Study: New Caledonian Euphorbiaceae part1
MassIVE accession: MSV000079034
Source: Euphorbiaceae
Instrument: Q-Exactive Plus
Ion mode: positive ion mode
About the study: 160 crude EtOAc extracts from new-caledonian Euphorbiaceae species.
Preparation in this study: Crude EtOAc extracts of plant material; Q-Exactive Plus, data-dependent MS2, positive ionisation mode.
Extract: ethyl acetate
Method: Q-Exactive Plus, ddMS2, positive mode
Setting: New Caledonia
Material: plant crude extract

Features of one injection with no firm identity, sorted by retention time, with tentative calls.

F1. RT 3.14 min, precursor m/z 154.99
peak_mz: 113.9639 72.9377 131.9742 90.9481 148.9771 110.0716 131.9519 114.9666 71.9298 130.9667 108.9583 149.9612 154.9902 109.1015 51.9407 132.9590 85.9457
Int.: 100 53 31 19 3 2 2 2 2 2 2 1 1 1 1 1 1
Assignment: Reads as inorganic or metal-containing ion.

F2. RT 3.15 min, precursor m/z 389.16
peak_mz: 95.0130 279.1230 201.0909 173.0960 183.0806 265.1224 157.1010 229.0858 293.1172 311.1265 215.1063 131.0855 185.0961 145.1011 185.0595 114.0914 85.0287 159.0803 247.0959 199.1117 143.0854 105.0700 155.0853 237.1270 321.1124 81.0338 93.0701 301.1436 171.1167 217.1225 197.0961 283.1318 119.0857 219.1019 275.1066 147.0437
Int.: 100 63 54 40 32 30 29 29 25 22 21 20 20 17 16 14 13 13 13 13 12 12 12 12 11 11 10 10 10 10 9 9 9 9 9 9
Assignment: Small ions: 171.1167 C13H15+, 157.1010 C12H13+, 155.0853 C12H11+, 143.0854 C11H11+, 119.0857 C9H11+, 114.0914 C6H12NO+, 105.0700 C8H9+, 95.0130 C5H3O2+, 93.0701 C7H9+, 85.0287 C4H5O2+, 81.0338 C5H5O+.

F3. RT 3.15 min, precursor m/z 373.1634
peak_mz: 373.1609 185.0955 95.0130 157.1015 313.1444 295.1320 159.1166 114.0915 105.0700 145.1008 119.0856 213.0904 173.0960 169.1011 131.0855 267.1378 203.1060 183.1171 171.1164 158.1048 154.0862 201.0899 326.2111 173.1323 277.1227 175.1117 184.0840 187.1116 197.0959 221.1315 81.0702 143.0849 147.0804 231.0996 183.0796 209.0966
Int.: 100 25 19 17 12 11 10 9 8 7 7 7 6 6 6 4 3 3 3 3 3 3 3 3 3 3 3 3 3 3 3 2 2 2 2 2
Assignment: Small ions: 173.1323 C13H17+, 171.1164 C13H15+, 169.1011 C13H13+, 157.1015 C12H13+, 154.0862 C8H12NO2+, 119.0856 C9H11+, 114.0915 C6H12NO+, 105.0700 C8H9+, 95.0130 C5H3O2+, 81.0702 C6H9+.

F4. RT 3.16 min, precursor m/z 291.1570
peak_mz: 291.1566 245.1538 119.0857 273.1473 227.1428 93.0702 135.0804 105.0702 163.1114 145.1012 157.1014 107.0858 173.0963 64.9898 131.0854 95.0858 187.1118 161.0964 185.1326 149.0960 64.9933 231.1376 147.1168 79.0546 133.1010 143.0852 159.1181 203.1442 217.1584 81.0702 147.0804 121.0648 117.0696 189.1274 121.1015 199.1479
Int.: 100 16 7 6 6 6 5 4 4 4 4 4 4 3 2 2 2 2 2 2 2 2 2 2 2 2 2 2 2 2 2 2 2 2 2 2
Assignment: Small ions: 163.1114 C11H15O+, 149.0960 C10H13O+, 143.0852 C11H11+, 135.0804 C9H11O+, 121.0648 C8H9O+, 119.0857 C9H11+, 117.0696 C9H9+, 107.0858 C8H11+, 105.0702 C8H9+, 95.0858 C7H11+, 93.0702 C7H9+, 81.0702 C6H9+, 79.0546 C6H7+.

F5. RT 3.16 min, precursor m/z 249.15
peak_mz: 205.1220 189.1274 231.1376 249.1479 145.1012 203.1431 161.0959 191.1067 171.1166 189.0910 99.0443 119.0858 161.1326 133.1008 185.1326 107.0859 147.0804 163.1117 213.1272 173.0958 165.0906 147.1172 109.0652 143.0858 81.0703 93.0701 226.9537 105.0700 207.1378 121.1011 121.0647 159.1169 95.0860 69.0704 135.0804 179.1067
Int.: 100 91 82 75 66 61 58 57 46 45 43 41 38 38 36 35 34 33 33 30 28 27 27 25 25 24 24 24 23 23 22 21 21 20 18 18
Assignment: Small ions: 171.1166 C13H15+, 163.1117 C11H15O+, 161.1326 C12H17+, 143.0858 C11H11+, 135.0804 C9H11O+, 121.0647 C8H9O+, 119.0858 C9H11+, 109.0652 C7H9O+, 107.0859 C8H11+, 105.0700 C8H9+, 99.0443 C5H7O2+, 95.0860 C7H11+, 93.0701 C7H9+, 81.0703 C6H9+, 69.0704 C5H9+.

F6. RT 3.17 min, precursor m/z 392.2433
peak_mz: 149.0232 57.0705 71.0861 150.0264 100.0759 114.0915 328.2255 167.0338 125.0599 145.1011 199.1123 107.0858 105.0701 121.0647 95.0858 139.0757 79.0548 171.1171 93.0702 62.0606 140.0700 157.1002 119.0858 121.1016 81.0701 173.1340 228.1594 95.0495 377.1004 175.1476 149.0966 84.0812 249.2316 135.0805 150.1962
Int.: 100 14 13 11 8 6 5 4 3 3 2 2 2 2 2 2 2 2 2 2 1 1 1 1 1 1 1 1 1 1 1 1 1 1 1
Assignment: Small ions: 114.0915 C6H12NO+, 100.0759 C5H10NO+, 71.0861 C5H11+.

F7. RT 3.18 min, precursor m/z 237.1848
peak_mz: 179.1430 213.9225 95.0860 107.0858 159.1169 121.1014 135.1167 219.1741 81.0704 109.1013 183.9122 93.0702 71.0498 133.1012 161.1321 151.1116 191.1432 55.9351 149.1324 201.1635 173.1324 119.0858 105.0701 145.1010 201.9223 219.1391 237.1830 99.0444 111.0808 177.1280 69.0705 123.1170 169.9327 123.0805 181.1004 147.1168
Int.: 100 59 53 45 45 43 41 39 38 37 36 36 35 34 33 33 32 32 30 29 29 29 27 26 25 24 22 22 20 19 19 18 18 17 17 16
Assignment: Small ions: 161.1321 C12H17+, 151.1116 C10H15O+, 149.1324 C11H17+, 123.1170 C9H15+, 123.0805 C8H11O+, 119.0858 C9H11+, 111.0808 C7H11O+, 109.1013 C8H13+, 107.0858 C8H11+, 105.0701 C8H9+, 99.0444 C5H7O2+, 95.0860 C7H11+, 93.0702 C7H9+, 81.0704 C6H9+, 69.0705 C5H9+.

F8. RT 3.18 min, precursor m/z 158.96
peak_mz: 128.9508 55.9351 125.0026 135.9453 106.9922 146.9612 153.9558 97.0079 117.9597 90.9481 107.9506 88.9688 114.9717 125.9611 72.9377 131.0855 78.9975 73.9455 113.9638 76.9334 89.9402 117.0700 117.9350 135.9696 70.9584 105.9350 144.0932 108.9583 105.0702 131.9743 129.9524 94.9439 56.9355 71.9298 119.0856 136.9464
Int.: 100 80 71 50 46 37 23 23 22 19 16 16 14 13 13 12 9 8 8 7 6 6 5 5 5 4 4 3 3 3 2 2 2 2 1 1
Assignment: Reads as inorganic or metal-containing ion.

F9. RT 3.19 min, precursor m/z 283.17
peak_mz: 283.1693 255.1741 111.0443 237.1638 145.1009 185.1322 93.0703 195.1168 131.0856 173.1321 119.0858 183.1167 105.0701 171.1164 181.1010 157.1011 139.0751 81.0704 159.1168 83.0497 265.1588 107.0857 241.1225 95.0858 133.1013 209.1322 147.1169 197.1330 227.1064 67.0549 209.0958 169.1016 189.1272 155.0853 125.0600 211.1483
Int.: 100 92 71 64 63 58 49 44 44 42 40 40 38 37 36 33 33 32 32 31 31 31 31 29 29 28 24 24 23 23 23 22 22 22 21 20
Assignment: Small ions: 173.1321 C13H17+, 169.1016 C13H13+, 157.1011 C12H13+, 155.0853 C12H11+, 125.0600 C7H9O2+, 119.0858 C9H11+, 111.0443 C6H7O2+, 107.0857 C8H11+, 105.0701 C8H9+, 95.0858 C7H11+, 93.0703 C7H9+, 83.0497 C5H7O+, 81.0704 C6H9+.

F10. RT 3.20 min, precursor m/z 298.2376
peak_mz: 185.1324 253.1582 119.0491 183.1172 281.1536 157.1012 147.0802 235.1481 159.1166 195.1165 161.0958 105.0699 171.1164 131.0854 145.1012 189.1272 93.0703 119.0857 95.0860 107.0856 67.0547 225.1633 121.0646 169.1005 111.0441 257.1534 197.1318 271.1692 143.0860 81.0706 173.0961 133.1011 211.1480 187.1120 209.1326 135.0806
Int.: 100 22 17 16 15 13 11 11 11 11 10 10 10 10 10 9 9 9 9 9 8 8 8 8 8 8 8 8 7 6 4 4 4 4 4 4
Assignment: Small ions: 111.0441 C6H7O2+, 107.0856 C8H11+, 95.0860 C7H11+, 93.0703 C7H9+, 67.0547 C5H7+.

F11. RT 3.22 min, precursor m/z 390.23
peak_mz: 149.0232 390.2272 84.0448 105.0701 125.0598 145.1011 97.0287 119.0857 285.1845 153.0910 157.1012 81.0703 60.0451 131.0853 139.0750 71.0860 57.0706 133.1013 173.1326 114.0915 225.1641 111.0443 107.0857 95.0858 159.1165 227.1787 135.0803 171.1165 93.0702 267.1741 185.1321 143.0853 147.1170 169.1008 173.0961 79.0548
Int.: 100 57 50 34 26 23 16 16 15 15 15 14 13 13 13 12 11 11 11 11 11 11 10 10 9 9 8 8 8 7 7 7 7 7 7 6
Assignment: Small ions: 173.1326 C13H17+, 171.1165 C13H15+, 169.1008 C13H13+, 157.1012 C12H13+, 143.0853 C11H11+, 135.0803 C9H11O+, 125.0598 C7H9O2+, 119.0857 C9H11+, 114.0915 C6H12NO+, 111.0443 C6H7O2+, 107.0857 C8H11+, 105.0701 C8H9+, 97.0287 C5H5O2+, 95.0858 C7H11+, 93.0702 C7H9+, 84.0448 C4H6NO+, 81.0703 C6H9+, 79.0548 C6H7+, 71.0860 C5H11+. Commonly read as 84.0448 (glutamate or glutamine fragment), though other structures fit.

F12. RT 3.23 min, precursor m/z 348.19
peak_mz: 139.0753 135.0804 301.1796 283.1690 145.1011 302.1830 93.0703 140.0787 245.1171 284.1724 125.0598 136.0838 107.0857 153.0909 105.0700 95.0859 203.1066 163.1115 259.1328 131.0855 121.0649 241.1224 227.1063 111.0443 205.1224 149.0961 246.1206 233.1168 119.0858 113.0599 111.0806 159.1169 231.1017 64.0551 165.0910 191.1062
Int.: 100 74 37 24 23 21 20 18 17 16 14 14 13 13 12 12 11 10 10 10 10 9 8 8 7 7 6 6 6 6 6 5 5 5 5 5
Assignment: Ion C20H27O5+, likely [M+H]+ of C20H26O5; structure open. The selected precursor is its M+1 isotope peak.

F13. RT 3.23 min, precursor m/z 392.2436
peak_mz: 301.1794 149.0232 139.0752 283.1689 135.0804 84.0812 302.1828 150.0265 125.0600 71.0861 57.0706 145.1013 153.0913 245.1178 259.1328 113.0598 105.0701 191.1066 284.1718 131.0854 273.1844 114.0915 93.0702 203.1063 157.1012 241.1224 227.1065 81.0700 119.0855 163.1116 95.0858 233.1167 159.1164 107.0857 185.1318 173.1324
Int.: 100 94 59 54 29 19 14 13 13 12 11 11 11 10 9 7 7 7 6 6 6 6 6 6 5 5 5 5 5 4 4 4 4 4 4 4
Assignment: Small ions: 157.1012 C12H13+, 153.0913 C9H13O2+, 135.0804 C9H11O+, 125.0600 C7H9O2+, 114.0915 C6H12NO+, 113.0598 C6H9O2+, 105.0701 C8H9+, 93.0702 C7H9+, 84.0812 C5H10N+, 71.0861 C5H11+. Commonly read as 84.0812 (lysine or pipecolate immonium), though other structures fit.

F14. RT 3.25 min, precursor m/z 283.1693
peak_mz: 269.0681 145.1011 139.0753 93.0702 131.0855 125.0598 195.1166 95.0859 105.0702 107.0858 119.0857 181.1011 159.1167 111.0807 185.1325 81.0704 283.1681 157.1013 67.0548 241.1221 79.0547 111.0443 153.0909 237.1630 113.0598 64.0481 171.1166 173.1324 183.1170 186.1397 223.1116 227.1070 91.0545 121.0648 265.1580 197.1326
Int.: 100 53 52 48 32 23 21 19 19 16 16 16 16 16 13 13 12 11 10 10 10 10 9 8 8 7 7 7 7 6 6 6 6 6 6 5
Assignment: Small ions: 173.1324 C13H17+, 171.1166 C13H15+, 157.1013 C12H13+, 125.0598 C7H9O2+, 121.0648 C8H9O+, 119.0857 C9H11+, 113.0598 C6H9O2+, 111.0807 C7H11O+, 111.0443 C6H7O2+, 107.0858 C8H11+, 105.0702 C8H9+, 95.0859 C7H11+, 93.0702 C7H9+, 91.0545 C7H7+, 81.0704 C6H9+, 79.0547 C6H7+, 67.0548 C5H7+.

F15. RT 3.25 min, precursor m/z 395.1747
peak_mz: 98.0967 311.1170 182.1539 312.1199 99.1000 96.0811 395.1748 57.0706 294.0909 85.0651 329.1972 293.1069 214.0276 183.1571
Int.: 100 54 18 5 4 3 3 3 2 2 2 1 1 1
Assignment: Small ions: 98.0967 C6H12N+.

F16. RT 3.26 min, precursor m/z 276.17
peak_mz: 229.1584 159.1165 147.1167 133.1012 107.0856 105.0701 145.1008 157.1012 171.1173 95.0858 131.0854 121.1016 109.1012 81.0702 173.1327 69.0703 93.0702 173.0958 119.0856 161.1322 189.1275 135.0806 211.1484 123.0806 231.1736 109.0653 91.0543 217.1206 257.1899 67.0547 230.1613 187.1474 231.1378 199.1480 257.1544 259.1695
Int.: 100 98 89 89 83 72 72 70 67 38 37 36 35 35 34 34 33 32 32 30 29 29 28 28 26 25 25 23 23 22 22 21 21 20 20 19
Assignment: Small ions: 173.1327 C13H17+, 171.1173 C13H15+, 161.1322 C12H17+, 157.1012 C12H13+, 135.0806 C9H11O+, 123.0806 C8H11O+, 119.0856 C9H11+, 109.1012 C8H13+, 109.0653 C7H9O+, 107.0856 C8H11+, 105.0701 C8H9+, 95.0858 C7H11+, 93.0702 C7H9+, 91.0543 C7H7+, 81.0702 C6H9+, 69.0703 C5H9+, 67.0547 C5H7+. Commonly read as 91.0543 (benzyl or tropylium), though other structures fit.
